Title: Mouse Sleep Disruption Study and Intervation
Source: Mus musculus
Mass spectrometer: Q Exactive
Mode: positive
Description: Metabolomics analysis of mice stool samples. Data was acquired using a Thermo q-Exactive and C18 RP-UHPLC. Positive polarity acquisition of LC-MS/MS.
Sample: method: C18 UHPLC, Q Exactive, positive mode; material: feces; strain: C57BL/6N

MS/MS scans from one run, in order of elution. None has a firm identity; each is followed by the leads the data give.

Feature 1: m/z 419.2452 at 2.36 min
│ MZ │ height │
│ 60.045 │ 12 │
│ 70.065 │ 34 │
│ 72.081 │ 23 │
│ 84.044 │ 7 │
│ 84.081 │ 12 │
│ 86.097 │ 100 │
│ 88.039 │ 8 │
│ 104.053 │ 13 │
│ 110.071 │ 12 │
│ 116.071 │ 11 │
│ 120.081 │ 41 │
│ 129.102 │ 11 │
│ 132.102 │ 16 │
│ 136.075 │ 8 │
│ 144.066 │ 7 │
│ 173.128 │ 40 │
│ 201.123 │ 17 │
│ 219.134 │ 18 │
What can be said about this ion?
Low-mass fragments fit 144.066 C6H10NO3+, 129.102 C6H13N2O+, 116.071 C5H10NO2+, 110.071 C5H8N3+, 88.039 C3H6NO2+, 86.097 C5H12N+, 84.081 C5H10N+, 84.044 C4H6NO+, 72.081 C4H10N+, 70.065 C4H8N+, 60.045 C2H6NO+. Often a marker: 86.097 (leucine or isoleucine immonium), 70.065 (proline immonium); isomers are possible. No confident formula. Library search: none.

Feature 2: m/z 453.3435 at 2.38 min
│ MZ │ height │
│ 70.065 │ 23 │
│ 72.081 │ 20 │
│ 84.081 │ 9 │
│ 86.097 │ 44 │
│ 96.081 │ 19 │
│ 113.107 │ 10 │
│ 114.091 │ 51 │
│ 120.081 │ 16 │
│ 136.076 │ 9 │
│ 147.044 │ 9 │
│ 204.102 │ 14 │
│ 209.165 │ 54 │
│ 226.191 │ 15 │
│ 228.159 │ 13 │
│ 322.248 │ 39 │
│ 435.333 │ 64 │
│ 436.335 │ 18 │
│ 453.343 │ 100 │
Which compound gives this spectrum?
Best ion formula, uncertain: C24H45N4O4+. Estimated probability 0.60.
Fragment ions: 453.343 = C24H45N4O4+ (precursor); 435.333 = C24H43N4O3+ (loss of H2O); 322.248 = C18H32N3O2+; 228.159 = C12H22NO3+; 226.191 = C12H24N3O+; 209.165 = C12H21N2O+; 204.102 = C12H14NO2+; 147.044 = C9H7O2+; 136.076 = C8H10NO+; 114.091 = C6H12NO+; 113.107 = C6H13N2+; 96.081 = C6H10N+; 86.097 = C5H12N+; 84.081 = C5H10N+; 72.081 = C4H10N+; 70.065 = C4H8N+

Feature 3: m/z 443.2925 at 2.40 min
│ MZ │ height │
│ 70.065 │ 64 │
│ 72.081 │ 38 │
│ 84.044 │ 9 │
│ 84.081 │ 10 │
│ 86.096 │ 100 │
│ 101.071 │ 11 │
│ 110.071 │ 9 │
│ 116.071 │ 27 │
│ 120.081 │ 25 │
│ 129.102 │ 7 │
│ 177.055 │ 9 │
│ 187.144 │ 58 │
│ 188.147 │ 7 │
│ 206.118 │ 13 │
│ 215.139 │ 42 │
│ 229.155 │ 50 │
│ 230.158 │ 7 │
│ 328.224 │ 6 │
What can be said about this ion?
Low-mass fragments fit 116.071 C5H10NO2+, 101.071 C4H9N2O+, 86.096 C5H12N+, 84.081 C5H10N+, 84.044 C4H6NO+, 72.081 C4H10N+, 70.065 C4H8N+. Often a marker: 86.096 (leucine or isoleucine immonium), 70.065 (proline immonium); isomers are possible. Ranked ion formulas (unconfirmed): C23H43N2O4S+ (score 0.12, explains 94%). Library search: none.

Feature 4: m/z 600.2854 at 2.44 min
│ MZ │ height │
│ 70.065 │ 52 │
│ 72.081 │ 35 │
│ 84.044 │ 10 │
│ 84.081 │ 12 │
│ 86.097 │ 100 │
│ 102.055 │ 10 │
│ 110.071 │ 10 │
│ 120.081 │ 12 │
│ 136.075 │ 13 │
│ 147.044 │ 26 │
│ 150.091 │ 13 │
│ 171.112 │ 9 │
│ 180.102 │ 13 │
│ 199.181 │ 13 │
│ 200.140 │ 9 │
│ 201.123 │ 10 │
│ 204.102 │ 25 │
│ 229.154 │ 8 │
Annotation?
Low-mass fragments fit 102.055 C4H8NO2+, 86.097 C5H12N+, 84.081 C5H10N+, 84.044 C4H6NO+, 72.081 C4H10N+, 70.065 C4H8N+. Often a marker: 86.097 (leucine or isoleucine immonium), 70.065 (proline immonium); isomers are possible. No confident formula. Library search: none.

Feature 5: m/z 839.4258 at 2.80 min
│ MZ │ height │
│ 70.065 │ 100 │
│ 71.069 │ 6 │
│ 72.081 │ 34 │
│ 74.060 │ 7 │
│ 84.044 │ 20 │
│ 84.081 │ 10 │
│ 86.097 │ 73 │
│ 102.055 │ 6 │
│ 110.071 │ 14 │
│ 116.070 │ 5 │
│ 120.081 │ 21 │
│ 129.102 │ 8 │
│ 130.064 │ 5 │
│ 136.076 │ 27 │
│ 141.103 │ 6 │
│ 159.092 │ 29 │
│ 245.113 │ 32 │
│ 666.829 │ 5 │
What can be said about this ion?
Best ion formula, uncertain: C41H59N8O11+. Another ion of the same compound would help confirm this. Estimated probability 0.57.
Fragment ions: 245.113 = C10H17N2O5+; 159.092 = C10H11N2+; 141.103 = C7H13N2O+; 136.076 = C8H10NO+; 130.064 = C9H8N+; 129.102 = C6H13N2O+; 116.070 = C5H10NO2+; 110.071 = C5H8N3+; 102.055 = C4H8NO2+; 86.097 = C5H12N+; 84.081 = C5H10N+; 84.044 = C4H6NO+; 74.060 = C3H8NO+; 72.081 = C4H10N+; 70.065 = C4H8N+

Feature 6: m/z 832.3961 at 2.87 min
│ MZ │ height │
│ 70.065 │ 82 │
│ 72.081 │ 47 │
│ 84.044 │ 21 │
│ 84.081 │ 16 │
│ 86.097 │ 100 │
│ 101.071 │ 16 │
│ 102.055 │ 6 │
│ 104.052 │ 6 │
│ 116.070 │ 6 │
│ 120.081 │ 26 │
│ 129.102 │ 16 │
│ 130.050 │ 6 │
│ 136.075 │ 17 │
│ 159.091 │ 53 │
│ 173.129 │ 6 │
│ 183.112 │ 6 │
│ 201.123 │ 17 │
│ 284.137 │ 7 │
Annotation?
Low-mass fragments fit 159.091 C10H11N2+, 130.050 C5H8NO3+, 129.102 C6H13N2O+, 116.070 C5H10NO2+, 102.055 C4H8NO2+, 101.071 C4H9N2O+, 86.097 C5H12N+, 84.081 C5H10N+, 84.044 C4H6NO+, 72.081 C4H10N+, 70.065 C4H8N+. Often a marker: 159.091 (tryptophan immonium), 86.097 (leucine or isoleucine immonium), 84.081 (lysine or pipecolate immonium); isomers are possible. No confident formula. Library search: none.

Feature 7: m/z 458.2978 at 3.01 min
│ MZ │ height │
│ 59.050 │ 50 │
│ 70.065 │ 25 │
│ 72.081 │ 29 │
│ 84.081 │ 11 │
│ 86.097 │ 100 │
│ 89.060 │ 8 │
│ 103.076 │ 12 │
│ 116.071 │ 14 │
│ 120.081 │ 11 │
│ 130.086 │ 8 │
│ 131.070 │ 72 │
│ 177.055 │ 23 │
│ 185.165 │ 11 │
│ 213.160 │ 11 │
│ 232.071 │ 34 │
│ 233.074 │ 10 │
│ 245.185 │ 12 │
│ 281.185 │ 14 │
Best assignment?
Low-mass fragments fit 130.086 C6H12NO2+, 116.071 C5H10NO2+, 103.076 C5H11O2+, 89.060 C4H9O2+, 86.097 C5H12N+, 84.081 C5H10N+, 72.081 C4H10N+, 70.065 C4H8N+, 59.050 C3H7O+. Often a marker: 86.097 (leucine or isoleucine immonium), 70.065 (proline immonium); isomers are possible. No confident formula. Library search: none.

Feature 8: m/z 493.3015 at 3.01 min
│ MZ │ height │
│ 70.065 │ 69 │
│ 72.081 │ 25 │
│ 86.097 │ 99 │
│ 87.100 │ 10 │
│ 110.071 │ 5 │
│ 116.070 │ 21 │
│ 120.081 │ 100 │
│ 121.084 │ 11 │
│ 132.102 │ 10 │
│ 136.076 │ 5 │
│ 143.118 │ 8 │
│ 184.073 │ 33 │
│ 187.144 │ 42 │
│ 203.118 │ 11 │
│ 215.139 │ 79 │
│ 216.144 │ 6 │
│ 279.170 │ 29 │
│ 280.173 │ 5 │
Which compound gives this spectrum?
Low-mass fragments fit 116.070 C5H10NO2+, 86.097 C5H12N+, 72.081 C4H10N+, 70.065 C4H8N+. Often a marker: 70.065 (proline immonium); isomers are possible. Ranked ion formulas (unconfirmed): C25H41N4O6+ (score 0.14, explains 94%). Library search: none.

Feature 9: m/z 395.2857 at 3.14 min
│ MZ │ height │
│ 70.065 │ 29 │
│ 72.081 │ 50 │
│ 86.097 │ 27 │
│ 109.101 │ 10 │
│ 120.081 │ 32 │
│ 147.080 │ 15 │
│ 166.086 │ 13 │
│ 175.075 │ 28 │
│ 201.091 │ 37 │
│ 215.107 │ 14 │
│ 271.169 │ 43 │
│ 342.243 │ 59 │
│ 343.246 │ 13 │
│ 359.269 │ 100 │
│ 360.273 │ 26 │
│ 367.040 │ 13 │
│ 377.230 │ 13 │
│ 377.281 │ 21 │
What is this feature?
Low-mass fragments fit 109.101 C8H13+, 86.097 C5H12N+, 72.081 C4H10N+, 70.065 C4H8N+. Often a marker: 86.097 (leucine or isoleucine immonium), 70.065 (proline immonium); isomers are possible. No confident formula. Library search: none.

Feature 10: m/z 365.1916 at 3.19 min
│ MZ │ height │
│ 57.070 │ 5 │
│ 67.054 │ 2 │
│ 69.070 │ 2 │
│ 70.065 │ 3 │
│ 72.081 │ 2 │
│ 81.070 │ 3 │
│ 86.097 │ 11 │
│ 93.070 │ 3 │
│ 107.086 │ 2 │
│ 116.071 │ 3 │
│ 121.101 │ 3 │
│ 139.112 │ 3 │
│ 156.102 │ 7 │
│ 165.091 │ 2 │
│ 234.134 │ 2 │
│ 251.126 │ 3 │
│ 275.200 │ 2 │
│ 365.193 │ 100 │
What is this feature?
Low-mass fragments fit 156.102 C8H14NO2+, 139.112 C9H15O+, 121.101 C9H13+, 116.071 C5H10NO2+, 107.086 C8H11+, 93.070 C7H9+, 86.097 C5H12N+, 81.070 C6H9+, 72.081 C4H10N+, 70.065 C4H8N+, 69.070 C5H9+, 67.054 C5H7+, 57.070 C4H9+. Often a marker: 86.097 (leucine or isoleucine immonium), 70.065 (proline immonium); isomers are possible. No confident formula. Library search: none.

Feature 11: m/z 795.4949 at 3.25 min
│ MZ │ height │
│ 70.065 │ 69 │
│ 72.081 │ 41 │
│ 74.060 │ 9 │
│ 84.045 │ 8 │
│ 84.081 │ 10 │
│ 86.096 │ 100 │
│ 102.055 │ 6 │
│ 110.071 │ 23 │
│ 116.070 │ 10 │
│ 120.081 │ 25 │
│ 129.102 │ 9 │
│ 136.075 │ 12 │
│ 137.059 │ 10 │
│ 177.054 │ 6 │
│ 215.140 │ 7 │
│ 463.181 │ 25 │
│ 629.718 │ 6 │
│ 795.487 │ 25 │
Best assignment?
Low-mass fragments fit 116.070 C5H10NO2+, 110.071 C5H8N3+, 102.055 C4H8NO2+, 86.096 C5H12N+, 84.081 C5H10N+, 84.045 C4H6NO+, 74.060 C3H8NO+, 72.081 C4H10N+, 70.065 C4H8N+. Often a marker: 110.071 (histidine immonium), 86.096 (leucine or isoleucine immonium), 70.065 (proline immonium); isomers are possible. No confident formula. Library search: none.

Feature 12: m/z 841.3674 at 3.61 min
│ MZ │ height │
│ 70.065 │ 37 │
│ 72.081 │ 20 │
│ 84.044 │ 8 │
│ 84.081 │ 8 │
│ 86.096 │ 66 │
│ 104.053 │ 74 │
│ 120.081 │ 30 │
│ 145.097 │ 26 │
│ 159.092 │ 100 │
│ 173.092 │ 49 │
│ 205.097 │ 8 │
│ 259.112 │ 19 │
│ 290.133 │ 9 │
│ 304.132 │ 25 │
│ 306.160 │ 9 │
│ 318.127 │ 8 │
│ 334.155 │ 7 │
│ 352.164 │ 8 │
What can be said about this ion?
Best ion formula, uncertain: C43H53N8O8S+. Estimated probability 0.56.
Fragment ions: 290.133 = C15H20N3OS+; 173.092 = C7H13N2O3+; 159.092 = C10H11N2+; 145.097 = C6H13N2O2+; 104.053 = C4H10NS+; 86.096 = C5H12N+; 84.081 = C5H10N+; 84.044 = C4H6NO+; 72.081 = C4H10N+; 70.065 = C4H8N+

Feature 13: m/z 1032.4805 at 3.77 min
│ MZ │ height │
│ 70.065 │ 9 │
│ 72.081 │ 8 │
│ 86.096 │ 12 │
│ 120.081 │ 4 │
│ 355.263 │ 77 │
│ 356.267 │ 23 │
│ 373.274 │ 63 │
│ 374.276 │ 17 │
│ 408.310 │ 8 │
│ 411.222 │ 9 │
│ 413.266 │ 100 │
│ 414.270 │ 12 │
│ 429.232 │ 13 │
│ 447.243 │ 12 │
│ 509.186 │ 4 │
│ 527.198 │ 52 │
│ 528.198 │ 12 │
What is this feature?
Low-mass fragments fit 86.096 C5H12N+, 72.081 C4H10N+, 70.065 C4H8N+. No confident formula. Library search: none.

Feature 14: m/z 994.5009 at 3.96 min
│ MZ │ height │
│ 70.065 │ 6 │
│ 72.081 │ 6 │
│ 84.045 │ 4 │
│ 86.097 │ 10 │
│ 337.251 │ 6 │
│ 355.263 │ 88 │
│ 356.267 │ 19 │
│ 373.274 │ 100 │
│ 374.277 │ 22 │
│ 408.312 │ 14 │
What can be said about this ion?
Low-mass fragments fit 86.097 C5H12N+, 72.081 C4H10N+, 70.065 C4H8N+. No confident formula. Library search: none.

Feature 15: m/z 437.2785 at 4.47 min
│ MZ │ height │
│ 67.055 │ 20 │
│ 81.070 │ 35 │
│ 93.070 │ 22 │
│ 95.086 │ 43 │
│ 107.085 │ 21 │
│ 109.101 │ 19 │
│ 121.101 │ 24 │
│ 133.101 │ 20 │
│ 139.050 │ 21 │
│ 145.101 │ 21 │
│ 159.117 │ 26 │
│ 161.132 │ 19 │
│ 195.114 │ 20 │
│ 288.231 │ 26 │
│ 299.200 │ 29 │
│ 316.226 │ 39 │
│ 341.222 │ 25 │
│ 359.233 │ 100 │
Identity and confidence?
Mass differences fit C6H6 to 359.233. Low-mass fragments fit 161.132 C12H17+, 159.117 C12H15+, 145.101 C11H13+, 139.050 C6H7N2O2+, 133.101 C10H13+, 121.101 C9H13+, 109.101 C8H13+, 107.085 C8H11+, 95.086 C7H11+, 93.070 C7H9+, 81.070 C6H9+, 67.055 C5H7+. Ranked ion formulas (unconfirmed): C27H37N2O3+ (score 0.29, explains 100%). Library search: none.

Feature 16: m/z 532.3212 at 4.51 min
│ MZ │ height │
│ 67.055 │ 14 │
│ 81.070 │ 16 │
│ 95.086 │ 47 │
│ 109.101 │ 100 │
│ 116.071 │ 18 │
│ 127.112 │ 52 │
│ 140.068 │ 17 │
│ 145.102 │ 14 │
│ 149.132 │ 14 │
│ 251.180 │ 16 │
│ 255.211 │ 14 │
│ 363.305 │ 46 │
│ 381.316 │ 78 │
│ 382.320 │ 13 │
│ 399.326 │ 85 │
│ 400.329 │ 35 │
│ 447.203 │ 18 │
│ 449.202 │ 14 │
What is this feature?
Low-mass fragments fit 149.132 C11H17+, 145.102 C11H13+, 116.071 C5H10NO2+, 109.101 C8H13+, 95.086 C7H11+, 81.070 C6H9+, 67.055 C5H7+. No confident formula. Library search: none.

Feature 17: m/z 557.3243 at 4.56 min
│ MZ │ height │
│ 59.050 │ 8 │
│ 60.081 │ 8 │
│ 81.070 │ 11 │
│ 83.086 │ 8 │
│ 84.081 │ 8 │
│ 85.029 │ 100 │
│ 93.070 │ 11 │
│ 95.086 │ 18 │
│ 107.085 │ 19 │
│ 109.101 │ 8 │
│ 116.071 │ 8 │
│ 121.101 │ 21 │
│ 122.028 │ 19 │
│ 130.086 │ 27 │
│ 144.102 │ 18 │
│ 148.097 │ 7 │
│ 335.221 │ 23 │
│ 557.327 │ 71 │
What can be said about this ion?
Low-mass fragments fit 148.097 C6H14NO3+, 144.102 C7H14NO2+, 121.101 C9H13+, 116.071 C5H10NO2+, 109.101 C8H13+, 107.085 C8H11+, 95.086 C7H11+, 93.070 C7H9+, 85.029 C4H5O2+, 84.081 C5H10N+, 83.086 C6H11+, 81.070 C6H9+, 60.081 C3H10N+, 59.050 C3H7O+. Often a marker: 85.029 (the acylcarnitine marker); isomers are possible. No confident formula. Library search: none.

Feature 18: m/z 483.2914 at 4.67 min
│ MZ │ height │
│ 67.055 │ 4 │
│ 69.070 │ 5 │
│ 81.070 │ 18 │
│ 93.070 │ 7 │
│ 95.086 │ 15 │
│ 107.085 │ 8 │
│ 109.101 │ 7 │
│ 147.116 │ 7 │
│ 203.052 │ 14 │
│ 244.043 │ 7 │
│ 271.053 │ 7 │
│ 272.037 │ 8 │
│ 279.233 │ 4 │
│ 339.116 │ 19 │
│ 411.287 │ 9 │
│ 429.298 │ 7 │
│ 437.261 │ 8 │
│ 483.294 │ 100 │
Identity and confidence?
Low-mass fragments fit 147.116 C11H15+, 109.101 C8H13+, 107.085 C8H11+, 95.086 C7H11+, 93.070 C7H9+, 81.070 C6H9+, 69.070 C5H9+, 67.055 C5H7+. No confident formula. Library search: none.

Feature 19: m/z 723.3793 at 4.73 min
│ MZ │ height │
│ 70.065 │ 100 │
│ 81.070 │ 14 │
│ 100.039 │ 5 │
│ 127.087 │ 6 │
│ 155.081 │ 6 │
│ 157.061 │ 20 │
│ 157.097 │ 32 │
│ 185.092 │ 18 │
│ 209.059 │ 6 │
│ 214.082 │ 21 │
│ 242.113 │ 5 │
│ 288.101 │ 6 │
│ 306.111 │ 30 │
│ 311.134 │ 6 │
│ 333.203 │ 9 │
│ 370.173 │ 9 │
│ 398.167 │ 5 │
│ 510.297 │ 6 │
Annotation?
Low-mass fragments fit 157.097 C7H13N2O2+, 127.087 C6H11N2O+, 100.039 C4H6NO2+, 81.070 C6H9+, 70.065 C4H8N+. Often a marker: 70.065 (proline immonium); isomers are possible. No confident formula. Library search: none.

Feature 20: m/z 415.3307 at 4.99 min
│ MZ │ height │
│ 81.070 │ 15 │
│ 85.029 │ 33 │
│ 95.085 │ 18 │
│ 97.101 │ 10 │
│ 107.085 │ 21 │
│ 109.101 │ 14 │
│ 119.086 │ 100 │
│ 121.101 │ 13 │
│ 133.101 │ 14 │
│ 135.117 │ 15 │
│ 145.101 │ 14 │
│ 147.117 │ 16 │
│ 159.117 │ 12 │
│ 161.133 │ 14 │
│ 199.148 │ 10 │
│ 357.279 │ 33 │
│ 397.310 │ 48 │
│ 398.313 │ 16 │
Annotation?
Low-mass fragments fit 161.133 C12H17+, 159.117 C12H15+, 147.117 C11H15+, 145.101 C11H13+, 135.117 C10H15+, 133.101 C10H13+, 121.101 C9H13+, 119.086 C9H11+, 109.101 C8H13+, 107.085 C8H11+, 97.101 C7H13+, 95.085 C7H11+, 85.029 C4H5O2+, 81.070 C6H9+. No confident formula. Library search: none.

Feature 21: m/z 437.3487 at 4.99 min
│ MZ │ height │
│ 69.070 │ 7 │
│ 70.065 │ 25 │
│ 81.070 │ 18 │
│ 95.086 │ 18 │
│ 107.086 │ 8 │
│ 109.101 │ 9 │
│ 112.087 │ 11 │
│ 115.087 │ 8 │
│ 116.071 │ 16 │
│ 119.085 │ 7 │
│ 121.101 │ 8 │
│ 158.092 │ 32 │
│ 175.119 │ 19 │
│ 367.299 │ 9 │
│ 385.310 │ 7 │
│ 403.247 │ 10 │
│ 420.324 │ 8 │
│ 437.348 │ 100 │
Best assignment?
Probably FA 18:2 amide of arginine, C24H44N4O3, as [M+H]+. Estimated probability 0.80.
Fragment ions: 437.348 = C24H45N4O3+ (precursor); 420.324 = C24H42N3O3+ (loss of NH3); 385.310 = C24H39N3O+•; 367.299 = C24H37N3+•; 175.119 = C6H15N4O2+; 158.092 = C6H12N3O2+; 121.101 = C9H13+; 119.085 = C9H11+; 116.071 = C5H10NO2+; 115.087 = C5H11N2O+; 112.087 = C5H10N3+; 109.101 = C8H13+; 107.086 = C8H11+; 95.086 = C7H11+; 81.070 = C6H9+; 70.065 = C4H8N+; 69.070 = C5H9+

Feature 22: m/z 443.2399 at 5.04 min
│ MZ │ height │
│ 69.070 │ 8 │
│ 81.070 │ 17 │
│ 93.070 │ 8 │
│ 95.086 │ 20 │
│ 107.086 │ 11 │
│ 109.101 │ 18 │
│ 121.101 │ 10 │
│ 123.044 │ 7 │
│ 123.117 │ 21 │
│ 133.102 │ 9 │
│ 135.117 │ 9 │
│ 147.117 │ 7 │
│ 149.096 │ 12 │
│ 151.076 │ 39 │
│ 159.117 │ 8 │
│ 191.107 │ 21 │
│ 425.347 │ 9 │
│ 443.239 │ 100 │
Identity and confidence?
Low-mass fragments fit 159.117 C12H15+, 149.096 C10H13O+, 147.117 C11H15+, 135.117 C10H15+, 133.102 C10H13+, 123.117 C9H15+, 121.101 C9H13+, 109.101 C8H13+, 107.086 C8H11+, 95.086 C7H11+, 93.070 C7H9+, 81.070 C6H9+, 69.070 C5H9+. Ranked ion formulas (unconfirmed): C21H35N2O8+ (score 0.10, explains 96%). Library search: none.
